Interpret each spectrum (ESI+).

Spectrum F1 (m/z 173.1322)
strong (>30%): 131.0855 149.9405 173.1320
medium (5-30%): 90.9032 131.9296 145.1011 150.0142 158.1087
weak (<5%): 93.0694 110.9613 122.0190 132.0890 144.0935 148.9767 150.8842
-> The ion is C13H17+. tR 303 s.

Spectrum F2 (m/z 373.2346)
strong (>30%): 373.2345 [C21H34NaO4+ (precursor)]
medium (5-30%): 355.2626
weak (<5%): 81.0698 [C6H9+] 93.0696 [C7H9+] 95.0852 [C7H11+] 105.0699 [C8H9+] 107.0853 [C8H11+] 119.0859 [C9H11+] 121.1013 [C9H13+] 131.0854 [C10H11+] 133.1009 [C10H13+] 135.1164 [C10H15+] 145.1009 [C11H13+] 147.1163 [C11H15+] 159.1169 [C12H15+] 161.1329 [C12H17+] 199.1484 [C15H19+] 201.1634 [C15H21+] 213.1628 [C16H21+] 261.1850 [C17H25O2+] 337.2525 356.2698
-> Best ion formula, uncertain: C21H34NaO4+. tR 304 s.
Candidates for C21H34O4 [M+Na]+, with the chance of each: Tetrahydrocorticosterone, CC12CC(O)C3C(CCC4CC(O)CCC43C)C1CCC2C(=O)CO 0.38; other 0.62

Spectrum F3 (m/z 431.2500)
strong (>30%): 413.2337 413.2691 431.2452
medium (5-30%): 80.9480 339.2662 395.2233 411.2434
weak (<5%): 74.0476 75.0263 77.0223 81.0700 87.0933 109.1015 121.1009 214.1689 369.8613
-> Neutral losses: HF to 411.2434. Small ions: 121.1009 C9H13+, 109.1015 C8H13+, 81.0700 C6H9+. tR 307 s.

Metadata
Organism or sample type: Rattus
Mass spectrometer: Q Exactive
Preparation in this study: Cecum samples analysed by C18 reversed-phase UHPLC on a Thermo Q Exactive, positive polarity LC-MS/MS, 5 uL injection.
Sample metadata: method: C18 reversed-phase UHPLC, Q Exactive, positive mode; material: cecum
Dataset: SEED - Rat Cecum
Accession: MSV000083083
